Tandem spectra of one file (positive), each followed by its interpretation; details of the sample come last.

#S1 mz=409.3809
vs, above 70% of base peak: 121.1014 [C9H13+] 167.1061 409.3814 [precursor]
s, 30-70%: 191.1783 [C14H23+] 391.3558
m, 10-30%: 93.0709 [C7H9+] 95.0866 [C7H11+] 141.0908 149.0948 149.1322 [C11H17+] 203.1773 [C15H23+] 205.1937 [C15H25+] 217.1942 [C16H25+] 392.3597
Result: Composition C30H49+; not identified further. This scan alone may not settle the call. Confidence 0.96. Elutes at 17.5 min.

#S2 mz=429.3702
vs, above 70% of base peak: 107.0859 [C8H11+] 135.0800 [C9H11O+] 153.0901 [C9H13O2+]
s, 30-70%: 107.0494 [C7H7O+] 109.1011 [C8H13+] 121.1010 [C9H13+] 149.0954 [C10H13O+] 401.3790 [C28H49O+] 409.3815 413.3781 429.3741 [precursor]
m, 10-30%: 95.0867 [C7H11+] 167.1057 [C10H15O2+] 427.3913
Result: Best ion formula, uncertain: C29H49O2+. This scan alone may not settle the call. Confidence 0.77. Elutes at 17.5 min.
Candidates for C29H48O2 [M+H]+, with the chance of each: CCC(CCC(C)C1CCC2C3C(=O)C=C4CC(O)CCC4(C)C3CCC12C)C(C)C 9%; CCC(CCC(C)C1CCC2C3C(C=O)=C4CC(O)CCC4(C)C3CCC12C)C(C)C 5%; Stigmastane-3,6-dione, CCC(CCC(C)C1CCC2C3CC(=O)C4CC(=O)CCC4(C)C3CCC12C)C(C)C 3%; other 83%

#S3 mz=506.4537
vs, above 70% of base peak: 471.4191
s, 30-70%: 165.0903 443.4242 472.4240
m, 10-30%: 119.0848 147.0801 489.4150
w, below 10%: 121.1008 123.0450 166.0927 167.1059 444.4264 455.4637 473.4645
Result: Neutral losses: H2O + NH3 to 471.4191. Tentative formulas, best first: C32H60NO3+ (89% of fragment height). Elutes at 17.6 min.

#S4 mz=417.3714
vs, above 70% of base peak: 141.0907 [C8H13O2+]
s, 30-70%: 95.0866 [C7H11+] 123.0807 [C8H11O+]
m, 10-30%: 97.1019 [C7H13+] 109.1015 [C8H13+] 417.3719 [precursor]
w, below 10%: 81.0716 [C6H9+] 83.0873 111.1171 [C8H15+] 123.1168 [C9H15+] 137.1327 [C10H17+] 142.0936 277.2876 [C20H37+] 389.3769 [C27H49O+]
Result: Best ion formula, uncertain: C28H49O2+. Confidence 0.83. Elutes at 17.6 min.

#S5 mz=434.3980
vs, above 70% of base peak: 141.0913 [C8H13O2+]
s, 30-70%: 123.0807 [C8H11O+]
m, 10-30%: 95.0868 [C7H11+] 277.2878 [C20H37+]
w, below 10%: 81.0717 83.0874 97.1020 [C7H13+] 109.1013 [C8H13+] 111.1173 [C8H15+] 123.1166 [C9H15+] 124.0834 137.1325 [C10H17+] 142.0940 417.3715 [C28H49O2+]
Result: Likely formula C28H48O2 ([M+NH4]+, ion C28H52NO2+). Confidence 0.84. Elutes at 17.6 min.

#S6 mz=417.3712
vs, above 70% of base peak: 141.0910 [C8H13O2+]
s, 30-70%: 95.0865 [C7H11+] 123.0807 [C8H11O+]
m, 10-30%: 109.1012 [C8H13+] 142.0941 389.3766 [C27H49O+] 417.3718 [precursor]
w, below 10%: 81.0722 83.0868 [C6H11+] 97.1021 [C7H13+] 111.1169 [C8H15+] 123.1174 [C9H15+] 137.1326 [C10H17+] 277.2869 [C20H37+]
Result: Best ion formula, uncertain: C28H49O2+. Confidence 0.83. Elutes at 17.6 min.

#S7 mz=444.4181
vs, above 70% of base peak: 427.3927 [C30H51O+]
s, 30-70%: 409.3825 [C30H49+] 428.3962
m, 10-30%: 203.1783 [C15H23+] 219.2094 [C16H27+] 410.3858
w, below 10%: 95.0866 [C7H11+] 109.1016 [C8H13+] 187.1469 [C14H19+] 191.1786 [C14H23+] 201.1633 [C15H21+] 205.1940 [C15H25+] 425.3764 429.4000
Result: Likely formula C30H50O ([M+NH4]+, ion C30H54NO+). This scan alone may not settle the call. Confidence 0.88. Elutes at 17.6 min.

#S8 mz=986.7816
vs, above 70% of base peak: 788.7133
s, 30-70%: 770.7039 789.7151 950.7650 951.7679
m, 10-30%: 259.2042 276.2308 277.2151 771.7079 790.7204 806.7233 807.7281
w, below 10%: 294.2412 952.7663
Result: Neutral losses: 2 H2O to 950.7650, C6H12O6 to 806.7233. Elutes at 17.6 min.

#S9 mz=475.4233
vs, above 70% of base peak: 413.3374
s, 30-70%: 414.3436
m, 10-30%: 83.0232 [C3H3N2O+] 93.0695 [C7H9+] 97.1052 123.0812 [C8H11O+] 141.0907 [C8H13O2+] 165.0858 167.1082 [C10H15O2+] 277.2890 [C20H37+] 396.3690 396.3983 417.3711 [C28H49O2+] 457.4008
Result: Best ion formula, uncertain: C30H55N2O2+. Another ion of the same compound would help confirm this. Confidence 0.69. Elutes at 17.6 min.

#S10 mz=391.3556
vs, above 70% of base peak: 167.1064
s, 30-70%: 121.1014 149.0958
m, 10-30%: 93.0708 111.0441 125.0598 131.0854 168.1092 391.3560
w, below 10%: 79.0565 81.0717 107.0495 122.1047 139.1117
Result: Tentative formulas, best first: C26H47O2+ (78% of fragment height). Assuming C26H47O2+: fragments: 167.1064 C10H15O2+, 149.0958 C10H13O+, 139.1117 C9H15O+, 131.0854 C10H11+, 125.0598 C7H9O2+, 121.1014 C9H13+, 111.0441 C6H7O2+, 107.0495 C7H7O+, 93.0708 C7H9+. Elutes at 17.6 min.

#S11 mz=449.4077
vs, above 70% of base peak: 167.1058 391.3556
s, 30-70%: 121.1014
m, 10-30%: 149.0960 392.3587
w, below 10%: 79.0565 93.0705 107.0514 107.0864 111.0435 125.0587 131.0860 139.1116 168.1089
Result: Fragments with one fitting formula: 93.0705 C7H9+. Tentative formulas, best first: C28H53N2O2+ (76% of fragment height). Elutes at 17.6 min.

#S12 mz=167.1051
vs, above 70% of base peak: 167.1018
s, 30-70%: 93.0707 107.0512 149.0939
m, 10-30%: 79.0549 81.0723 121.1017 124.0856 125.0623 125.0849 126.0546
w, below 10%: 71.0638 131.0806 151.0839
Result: Neutral losses: H2O to 149.0939. Fragments with one fitting formula: 93.0707 C7H9+. Elutes at 17.7 min.

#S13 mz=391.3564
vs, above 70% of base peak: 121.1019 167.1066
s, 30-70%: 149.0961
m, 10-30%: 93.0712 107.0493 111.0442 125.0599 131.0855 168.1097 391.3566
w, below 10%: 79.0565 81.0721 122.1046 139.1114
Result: Tentative formulas, best first: C26H47O2+ (76% of fragment height). Assuming C26H47O2+: peaks explained: 167.1066 C10H15O2+, 149.0961 C10H13O+, 139.1114 C9H15O+, 131.0855 C10H11+, 125.0599 C7H9O2+, 121.1019 C9H13+, 111.0442 C6H7O2+, 107.0493 C7H7O+, 93.0712 C7H9+. Elutes at 17.7 min.

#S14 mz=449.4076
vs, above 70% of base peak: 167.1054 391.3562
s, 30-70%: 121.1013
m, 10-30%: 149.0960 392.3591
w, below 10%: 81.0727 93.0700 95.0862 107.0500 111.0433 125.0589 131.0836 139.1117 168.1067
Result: Tentative formulas, best first: C28H53N2O2+ (81% of fragment height). Elutes at 17.7 min.

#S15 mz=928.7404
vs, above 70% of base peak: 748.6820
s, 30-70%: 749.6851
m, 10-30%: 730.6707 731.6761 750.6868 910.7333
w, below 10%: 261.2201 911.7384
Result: Neutral losses: H2O to 910.7333, C6H12O6 to 748.6820. Elutes at 17.7 min.

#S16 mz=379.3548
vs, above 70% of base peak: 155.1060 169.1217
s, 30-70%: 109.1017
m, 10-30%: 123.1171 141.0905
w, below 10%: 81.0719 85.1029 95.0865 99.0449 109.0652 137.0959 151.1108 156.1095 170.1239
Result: Tentative formulas, best first: C25H47O2+ (85% of fragment height). Assuming C25H47O2+: peaks explained: 169.1217 C10H17O2+, 155.1060 C9H15O2+, 151.1108 C10H15O+, 141.0905 C8H13O2+, 137.0959 C9H13O+, 123.1171 C9H15+, 109.1017 C8H13+, 95.0865 C7H11+, 85.1029 C6H13+. Elutes at 17.7 min.

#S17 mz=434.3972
vs, above 70% of base peak: 121.1013 [C9H13+] 167.1058 [C10H15O2+]
s, 30-70%: 149.0953 [C10H13O+] 417.3721 [C28H49O2+]
m, 10-30%: 81.0720 93.0708 [C7H9+] 95.0866 [C7H11+] 97.1018 [C7H13+] 111.0440 [C6H7O2+] 123.0801 [C8H11O+] 125.0588 [C7H9O2+] 141.0903 [C8H13O2+] 168.1095 418.3752
Result: Likely formula C28H48O2 ([M+NH4]+, ion C28H52NO2+). This scan alone may not settle the call. Confidence 0.76. Elutes at 17.7 min.

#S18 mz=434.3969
vs, above 70% of base peak: 121.1013 [C9H13+] 167.1058 [C10H15O2+]
s, 30-70%: 149.0954 [C10H13O+] 417.3722 [C28H49O2+]
m, 10-30%: 81.0720 93.0710 [C7H9+] 95.0864 [C7H11+] 97.1023 [C7H13+] 111.0443 [C6H7O2+] 125.0600 [C7H9O2+] 141.0906 [C8H13O2+] 168.1091 418.3752
w, below 10%: 111.1175 [C8H15+]
Result: Likely formula C28H48O2 ([M+NH4]+, ion C28H52NO2+). This scan alone may not settle the call. Confidence 0.76. Elutes at 17.7 min.

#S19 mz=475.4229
vs, above 70% of base peak: 121.1017 [C9H13+] 151.1119 [C10H15O+] 167.1061 [C10H15O2+] 417.3733 [C28H49O2+]
s, 30-70%: 149.0950 [C10H13O+] 169.1198
m, 10-30%: 93.0703 [C7H9+] 109.1019 [C8H13+] 125.0603 [C7H9O2+] 125.1316 [C9H17+] 413.3357 418.3734
w, below 10%: 81.0729 152.1157
Result: Best ion formula, uncertain: C30H55N2O2+. Another ion of the same compound would help confirm this. Confidence 0.75. Elutes at 17.7 min.

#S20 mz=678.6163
vs, above 70% of base peak: 409.3813 [C30H49+]
s, 30-70%: 410.3852
m, 10-30%: 109.1012 [C8H13+] 135.1162 [C10H15+] 137.1317 [C10H17+] 149.1321 [C11H17+] 177.1623 [C13H21+] 191.1782 [C14H23+] 203.1774 [C15H23+] 205.1947 [C15H25+] 217.1939 [C16H25+] 257.2252 [C19H29+] 259.2411 [C19H31+] 271.2411 [C20H31+]
Result: Best ion formula, uncertain: C46H80NO2+. Confidence 0.56. Elutes at 17.7 min.

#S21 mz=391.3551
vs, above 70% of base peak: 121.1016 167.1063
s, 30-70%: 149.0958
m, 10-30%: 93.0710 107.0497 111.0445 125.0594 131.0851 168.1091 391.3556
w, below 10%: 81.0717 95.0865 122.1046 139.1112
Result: Tentative formulas, best first: C26H47O2+ (76% of fragment height). Assuming C26H47O2+: fragment formulas: 167.1063 C10H15O2+, 149.0958 C10H13O+, 139.1112 C9H15O+, 131.0851 C10H11+, 125.0594 C7H9O2+, 121.1016 C9H13+, 111.0445 C6H7O2+, 107.0497 C7H7O+, 95.0865 C7H11+, 93.0710 C7H9+. Elutes at 17.8 min.

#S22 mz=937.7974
vs, above 70% of base peak: 409.3831 [C30H49+]
m, 10-30%: 191.1788 [C14H23+] 410.3860
w, below 10%: 109.1017 [C8H13+] 137.1324 [C10H17+] 149.1319 [C11H17+] 163.1475 [C12H19+] 203.1784 [C15H23+] 205.1945 [C15H25+] 217.1938 [C16H25+] 219.2100 [C16H27+] 257.2253 [C19H29+] 271.2401 [C20H31+] 469.4031 [C32H53O2+]
Result: Best ion formula, uncertain: C64H105O4+. Confidence 0.53. Elutes at 17.8 min.
Candidates for C32H52O2 [2M+H]+, with the chance of each: CC(=O)OC1CCC2(C)C(CCC3(C)C2CC=C2C4C(C)C(C)CCC4(C)CCC23C)C1(C)C 9%; beta-amyrin acetate, CC(=O)OC1CCC2(C)C(CCC3(C)C2CC=C2C4CC(C)(C)CCC4(C)CCC23C)C1(C)C 6%; other 85%

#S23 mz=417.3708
vs, above 70% of base peak: 167.1061 [C10H15O2+]
s, 30-70%: 121.1015 [C9H13+] 149.0956 [C10H13O+]
m, 10-30%: 93.0713 [C7H9+] 107.0494 [C7H7O+] 125.0594 [C7H9O2+] 168.1092 417.3724 [precursor]
w, below 10%: 97.1018 [C7H13+] 111.0443 [C6H7O2+] 122.1046 131.0852 [C10H11+] 139.1116 [C9H15O+] 150.0993
Result: Best ion formula, uncertain: C28H49O2+. Confidence 0.53. Elutes at 17.8 min.

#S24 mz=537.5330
vs, above 70% of base peak: 537.5352 [precursor]
s, 30-70%: 281.2938 [C18H37N2+] 282.2795 [C18H36NO+] 299.3049 [C18H39N2O+]
m, 10-30%: 300.3077
w, below 10%: 283.2805
Result: [M+H]+ of C34H68N2O2; a weak lead is N-[2-(hexadecanoylamino)ethyl]hexadecanamide, CCCCCCCCCCCCCCCC(=O)NCCNC(=O)CCCCCCCCCCCCCCC or something close to it. Confidence 0.66. Elutes at 17.9 min.
Candidates for C34H68N2O2 [M+H]+, with the chance of each: N-[2-(hexadecanoylamino)ethyl]hexadecanamide, CCCCCCCCCCCCCCCC(=O)NCCNC(=O)CCCCCCCCCCCCCCC 66%; other 34%

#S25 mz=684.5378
vs, above 70% of base peak: 239.0545 [C11H11O6+]
s, 30-70%: 241.0697 [C11H13O6+] 257.0646 [C11H13O7+] 313.1274 [C15H21O7+] 425.2528
m, 10-30%: 221.0437 [C11H9O5+] 240.0567 295.1165 [C15H19O6+] 297.1317 [C15H21O6+] 315.1422 [C15H23O7+] 369.1894 [C19H29O7+] 426.2567 427.2653 [C23H39O7+] 537.3790
Result: Best ion formula, uncertain: C39H74NO8+. Elutes at 17.9 min.

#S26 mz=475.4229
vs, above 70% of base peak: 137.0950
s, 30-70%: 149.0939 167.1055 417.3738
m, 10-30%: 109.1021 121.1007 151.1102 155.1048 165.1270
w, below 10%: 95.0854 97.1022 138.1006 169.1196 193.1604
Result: Fragments with one fitting formula: 109.1021 C8H13+, 97.1022 C7H13+. Tentative formulas, best first: C30H55N2O2+ (90% of fragment height). Elutes at 17.9 min.

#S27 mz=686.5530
vs, above 70% of base peak: 241.0699 [C11H13O6+]
s, 30-70%: 297.1322 [C15H21O6+] 315.1427 [C15H23O7+] 427.2680
m, 10-30%: 169.0487 [C8H9O4+] 197.0797 [C10H13O4+] 221.0435 [C11H9O5+] 239.0539 [C11H11O6+] 242.0727 313.1270 [C15H21O7+] 425.2516
w, below 10%: 195.0644 [C10H11O4+] 257.0638 [C11H13O7+] 316.1464
Result: Best ion formula, uncertain: C39H76NO8+. Confidence 0.59. Elutes at 17.9 min.

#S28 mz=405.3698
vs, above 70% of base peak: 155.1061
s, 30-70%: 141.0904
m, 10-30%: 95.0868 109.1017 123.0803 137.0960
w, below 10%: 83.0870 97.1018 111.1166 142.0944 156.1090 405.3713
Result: Fragments with one fitting formula: 109.1017 C8H13+, 97.1018 C7H13+, 95.0868 C7H11+. Tentative formulas, best first: C27H49O2+ (84% of fragment height). Elutes at 18.0 min.

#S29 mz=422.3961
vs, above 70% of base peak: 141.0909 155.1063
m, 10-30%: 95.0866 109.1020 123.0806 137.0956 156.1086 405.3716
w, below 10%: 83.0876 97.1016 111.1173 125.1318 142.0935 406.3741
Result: Neutral losses: NH3 to 405.3716. Tentative formulas, best first: C27H52NO2+ (76% of fragment height). Assuming C27H52NO2+: fragment formulas: 405.3716 C27H49O2+, 155.1063 C9H15O2+, 141.0909 C8H13O2+, 137.0956 C9H13O+, 123.0806 C8H11O+, 111.1173 C8H15+, 109.1020 C8H13+, 97.1016 C7H13+, 95.0866 C7H11+. Elutes at 18.0 min.

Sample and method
Organism or sample type: Euphorbia milii
Instrument: Maxis II q-TOF
Preparation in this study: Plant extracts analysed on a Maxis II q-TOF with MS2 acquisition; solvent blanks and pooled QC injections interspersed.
Run details: material: stem
Data set: Various plant parts
